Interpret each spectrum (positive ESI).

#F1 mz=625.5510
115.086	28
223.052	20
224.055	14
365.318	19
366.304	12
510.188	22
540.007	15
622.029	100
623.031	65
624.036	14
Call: Best ion formula, uncertain: C37H73N2O5+. This scan alone may not settle the call. Much of the strong signal is not assigned to this ion. RT = 9.1 min

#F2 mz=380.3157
93.071	11
95.086	20 [C7H11+]
109.103	15
118.086	100 [C5H12NO2+]
119.088	11
121.100	10
133.101	18 [C10H13+]
147.115	11
263.238	18
334.311	9 [C22H40NO+ (loss of CH2O2)]
Call: A weak lead: FA 18:2 amide of valine, C23H41NO3, [M+H]+. This scan alone may not settle the call. RT = 7.7 min

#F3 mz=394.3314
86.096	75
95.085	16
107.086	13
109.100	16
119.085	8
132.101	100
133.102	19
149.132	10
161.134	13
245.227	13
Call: Ion formula C24H44NO3+; adduct and structure open. This scan alone may not settle the call. RT = 7.9 min

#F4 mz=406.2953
91.055	53 [C7H7+]
102.056	50 [C4H8NO2+]
105.070	55 [C8H9+]
119.085	38 [C9H11+]
120.065	100 [C4H10NO3+]
131.084	43 [C10H11+]
136.075	55 [C8H10NO+]
143.084	38 [C11H11+]
145.102	45 [C11H13+]
165.054	45 [C9H9O3+]
Call: A weak lead: FA 20:4 amide of threonine, C24H39NO4, [M+H]+. RT = 7.1 min

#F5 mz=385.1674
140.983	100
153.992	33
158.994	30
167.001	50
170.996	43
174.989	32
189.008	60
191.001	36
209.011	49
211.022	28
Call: Reads as metal adduct ion. RT = 7.8 min

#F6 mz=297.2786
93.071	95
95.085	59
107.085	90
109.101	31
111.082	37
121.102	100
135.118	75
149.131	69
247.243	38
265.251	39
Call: Ion formula C19H37O2+; adduct and structure open. This scan alone may not settle the call. RT = 8.0 min

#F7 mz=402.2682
109.101	10 [C8H13+]
149.027	23 [C5H9O3S+]
166.056	23
190.993	9
292.262	17 [C19H34NO+]
296.294	84 [C19H38NO+]
297.296	63
298.298	12
338.268	100 [C20H36NO3+ (loss of CH4OS)]
339.275	11
Call: Likely formula C21H39NO4S ([M+H]+, ion C21H40NO4S+). RT = 6.5 min

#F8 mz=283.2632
93.072	55
95.086	66 [C7H11+]
97.065	58 [C6H9O+]
97.102	40 [C7H13+]
107.086	100 [C8H11+]
109.102	58 [C8H13+]
121.102	85 [C9H13+]
135.117	84 [C10H15+]
139.110	30
149.132	29 [C11H17+]
Call: Likely formula C18H34O2 ([M+H]+, ion C18H35O2+). RT = 7.1 min

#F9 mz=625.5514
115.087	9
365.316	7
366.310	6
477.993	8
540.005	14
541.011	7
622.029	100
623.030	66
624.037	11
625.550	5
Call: Ion formula C37H73N2O5+; adduct and structure open. Much of the strong signal is not assigned to this ion. RT = 9.0 min

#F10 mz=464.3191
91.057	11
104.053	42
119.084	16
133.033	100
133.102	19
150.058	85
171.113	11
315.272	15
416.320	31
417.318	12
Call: Unknown. RT = 8.1 min

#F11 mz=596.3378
130.049	31 [C5H8NO3+]
145.063	5
149.040	7
160.005	6 [C5H6NO3S+]
177.033	100
178.017	9 [C5H8NO4S+]
221.090	5
249.052	6
288.065	23
306.076	21
Call: Likely formula C30H49N3O7S ([M+H]+, ion C30H50N3O7S+). RT = 5.9 min.
Chance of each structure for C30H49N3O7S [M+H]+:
  CC(C)=CCCC(C)=CCCC(C)=CCCC(C)=CCS(=O)CC(NC(=O)CCC(N)C(=O)O)C(=O)NCC(=O)O (in silico) 0.21
  something else 0.79

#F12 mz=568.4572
102.091	9 [C5H12NO+]
123.117	11 [C9H15+]
311.294	32 [C20H39O2+]
312.297	5
328.324	2
368.352	100 [C23H46NO2+]
369.356	25
370.357	2
394.367	8 [C25H48NO2+]
568.458	19 [precursor]
Call: Likely formula C33H61NO6 ([M+H]+, ion C33H62NO6+). RT = 7.6 min.
Chance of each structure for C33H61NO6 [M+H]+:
  CCCCCCCCCCCCCCCCCC(=O)OCCN1C(C)(C)CC(OC(=O)CCC(=O)O)CC1(C)C (in silico) 0.21
  something else 0.79

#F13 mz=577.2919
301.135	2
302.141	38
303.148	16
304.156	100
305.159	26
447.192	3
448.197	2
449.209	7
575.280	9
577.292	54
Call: Ranked ion formulas (unconfirmed): C30H45N2O7S+, score 0.13. RT = 6.8 min

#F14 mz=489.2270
105.069	100 [C8H9+]
106.072	15
111.045	4 [C6H7O2+]
119.050	12
121.065	8 [C8H9O+]
197.117	14 [C11H17O3+]
198.119	6
211.132	6 [C12H19O3+]
249.111	14 [C14H17O4+]
487.347	9
Call: Best ion formula, uncertain: C30H33O6+. This ion alone may not settle the call. RT = 7.5 min

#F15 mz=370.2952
88.040	20
95.084	16
106.050	100 [C3H8NO3+]
107.086	16 [C8H11+]
109.101	12 [C8H13+]
121.100	16 [C9H13+]
149.132	13 [C11H17+]
265.255	13
306.282	14
352.282	16
Call: Ion formula C21H40NO4+; adduct and structure open. This scan alone may not settle the call. RT = 7.3 min

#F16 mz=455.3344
111.083	4
115.035	17
121.060	3
121.103	3
168.076	4
182.099	7
183.102	64 [C10H15O3+]
184.105	8
363.280	5
455.334	100 [precursor]
Call: Likely formula C24H48O6 ([M+Na]+, ion C24H48NaO6+). This scan alone may not settle the call. RT = 7.2 min

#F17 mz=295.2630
95.085	93 [C7H11+]
105.069	99 [C8H9+]
107.085	87 [C8H11+]
109.100	100
119.085	64 [C9H11+]
121.102	79 [C9H13+]
133.101	100 [C10H13+]
147.117	80 [C11H15+]
149.132	48 [C11H17+]
245.224	92
Call: Ion formula C19H35O2+; adduct and structure open. RT = 8.8 min

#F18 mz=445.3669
86.099	14
132.101	16
133.101	11 [C10H13+]
149.095	17 [C10H13O+]
165.091	100 [C10H13O2+]
177.092	12 [C11H13O2+]
187.107	11
191.107	14 [C12H15O2+]
203.109	11
205.123	12
Call: Likely formula C29H48O3 ([M+H]+, ion C29H49O3+). RT = 8.1 min

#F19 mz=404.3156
105.070	12 [C8H9+]
118.087	10 [C5H12NO2+]
119.086	10 [C9H11+]
120.081	100 [C8H10N+]
121.084	9
131.085	9 [C10H11+]
133.101	12 [C10H13+]
166.086	14 [C9H12NO2+]
203.180	10 [C15H23+]
402.297	9
Call: [M+H]+ of C25H41NO3; probably Phe-C16:0, CCCCCCCCCCCCCCCC(=O)NC(Cc1ccccc1)C(=O)O or a near isomer. RT = 7.7 min.
Chance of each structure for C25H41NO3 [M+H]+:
  Phe-C16:0, CCCCCCCCCCCCCCCC(=O)NC(Cc1ccccc1)C(=O)O 0.24
  something else 0.76

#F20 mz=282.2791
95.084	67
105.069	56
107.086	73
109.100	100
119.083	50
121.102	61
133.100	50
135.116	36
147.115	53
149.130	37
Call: Ion formula C18H36NO+; adduct and structure open. RT = 7.9 min

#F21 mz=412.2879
95.086	8 [C7H11+]
102.056	16
104.053	64 [C4H10NS+]
109.101	8 [C8H13+]
133.032	100 [C5H9O2S+]
134.035	8
150.058	89 [C5H12NO2S+]
318.278	12 [C21H36NO+ (loss of C2H6O2S)]
364.286	44 [C22H38NO3+ (loss of CH4S)]
365.288	10
Call: A weak lead: FA 18:2 amide of methionine, C23H41NO3S, [M+H]+. RT = 7.7 min

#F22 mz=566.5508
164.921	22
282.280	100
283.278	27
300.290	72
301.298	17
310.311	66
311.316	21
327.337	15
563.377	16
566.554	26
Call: Ion formula C36H72NO3+; adduct and structure open. RT = 9.5 min

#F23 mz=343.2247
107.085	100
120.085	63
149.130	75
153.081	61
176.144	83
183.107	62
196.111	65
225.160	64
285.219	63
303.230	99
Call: Best ion formula, uncertain: C20H32NaO3+. Much of the strong signal is not assigned to this ion. RT = 6.7 min

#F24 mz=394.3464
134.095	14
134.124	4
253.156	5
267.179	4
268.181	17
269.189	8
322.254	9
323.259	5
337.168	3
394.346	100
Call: Best ion formula, uncertain: C28H44N+. RT = 9.7 min

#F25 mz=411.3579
84.081	35 [C5H10N+]
95.086	6 [C7H11+]
109.105	9
129.102	55 [C6H13N2O+]
130.086	100 [C6H12NO2+]
147.114	29
182.095	9
197.115	9
394.335	8
411.358	48 [precursor]
Call: Likely formula C24H46N2O3 ([M+H]+, ion C24H47N2O3+). This scan alone may not settle the call. RT = 6.3 min

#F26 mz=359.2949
93.070	30 [C7H9+]
95.085	50 [C7H11+]
107.085	41 [C8H11+]
109.101	49 [C8H13+]
121.101	78 [C9H13+]
135.116	98 [C10H15+]
149.133	100 [C11H17+]
163.148	31 [C12H19+]
177.164	41 [C13H21+]
359.295	42 [precursor]
Call: Tentatively Lithocholic acid, CC(CCC(=O)O)C1CCC2C3CCC4CC(O)CCC4(C)C3CCC12C (C24H40O3, [M+H-H2O]+). RT = 6.9 min.
Chance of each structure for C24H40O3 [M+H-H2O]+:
  Lithocholic acid, CC(CCC(=O)O)C1CCC2C3CCC4CC(O)CCC4(C)C3CCC12C 0.59
  CC(CCC(=O)O)C1CCC2C3CCC4CCCC(O)C4(C)C3CCC12C 0.04
  7alpha-Hydroxy-5beta-cholan-24-oic Acid, CC(CCC(=O)O)C1CCC2C3C(O)CC4CCCCC4(C)C3CCC12C 0.03
  something else 0.34

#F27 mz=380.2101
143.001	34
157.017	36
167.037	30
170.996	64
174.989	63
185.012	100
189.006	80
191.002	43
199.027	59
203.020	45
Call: Reads as metal adduct ion. RT = 8.4 min

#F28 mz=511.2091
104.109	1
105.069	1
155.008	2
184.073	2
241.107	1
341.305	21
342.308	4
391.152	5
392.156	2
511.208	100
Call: Best ion formula, uncertain: C30H32NaO6+. This ion alone may not settle the call. RT = 7.5 min

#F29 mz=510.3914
104.106	48 [C5H14NO+]
109.104	12
125.003	16
184.074	100 [C5H15NO4P+]
184.106	12
197.117	36 [C11H17O3+]
211.133	43 [C12H19O3+]
341.305	96 [C21H41O3+]
508.382	13
510.392	33 [precursor]
Call: Likely formula C26H56NO6P ([M+H]+, ion C26H57NO6P+). RT = 7.5 min

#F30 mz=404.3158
91.055	76 [C7H7+]
105.070	91 [C8H9+]
118.086	99 [C5H12NO2+]
119.086	95 [C9H11+]
120.081	92 [C8H10N+]
131.086	68 [C10H11+]
133.101	100 [C10H13+]
143.085	48 [C11H11+]
171.117	61 [C13H15+]
203.180	73 [C15H23+]
Call: [M+H]+ of C25H41NO3; probably Phe-C16:0, CCCCCCCCCCCCCCCC(=O)NC(Cc1ccccc1)C(=O)O or a near isomer. RT = 7.7 min.
Chance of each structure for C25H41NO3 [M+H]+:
  Phe-C16:0, CCCCCCCCCCCCCCCC(=O)NC(Cc1ccccc1)C(=O)O 0.24
  something else 0.76

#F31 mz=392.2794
91.055	53
105.070	77 [C8H9+]
106.051	50 [C3H8NO3+]
119.085	72 [C9H11+]
129.069	42
131.085	53 [C10H11+]
133.102	100 [C10H13+]
145.102	40 [C11H13+]
171.116	41 [C13H15+]
185.131	42
Call: Best ion formula, uncertain: C23H38NO4+. This scan alone may not settle the call. RT = 6.9 min.
Chance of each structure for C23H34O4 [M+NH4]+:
  21-acetoxypregnenolone, CC(=O)OCC(=O)C1CCC2C3CC=C4CC(O)CCC4(C)C3CCC12C 0.08
  CC(=O)OC1CCC2(C)C(=C(C)C3C2CCC2(C)C(OC(C)=O)CCC32)C1 0.03
  something else 0.89

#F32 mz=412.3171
95.085	9 [C7H11+]
113.070	31 [C5H9N2O+]
114.052	10
121.100	20 [C9H13+]
135.117	13 [C10H15+]
149.130	7
159.076	100 [C6H11N2O3+]
197.116	12 [C11H17O3+]
237.222	17 [C16H29O+]
395.285	11
Call: Likely formula C22H41N3O4 ([M+H]+, ion C22H42N3O4+). RT = 6.4 min

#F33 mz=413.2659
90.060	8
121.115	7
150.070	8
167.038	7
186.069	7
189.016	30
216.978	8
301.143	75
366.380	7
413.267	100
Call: Ion formula C24H38NaO4+; adduct and structure open. RT = 9.0 min

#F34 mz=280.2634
91.054	35 [C7H7+]
95.086	100 [C7H11+]
105.069	41 [C8H9+]
107.085	32 [C8H11+]
109.101	98 [C8H13+]
119.083	70
123.117	38 [C9H15+]
133.102	52 [C10H13+]
147.117	51 [C11H15+]
245.227	37 [C18H29+ (loss of H2O + NH3)]
Call: Probably FA 18:2 amide, C18H33NO, as [M+H]+. RT = 7.4 min

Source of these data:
Species: Mus musculus
Acquired on: impact
Method: C18 RP-UHPLC, Bruker Maxis Impact, positive ESI
Material: caecum tissue
Health: healthy
Extract: methanol-water (1:1)
Study: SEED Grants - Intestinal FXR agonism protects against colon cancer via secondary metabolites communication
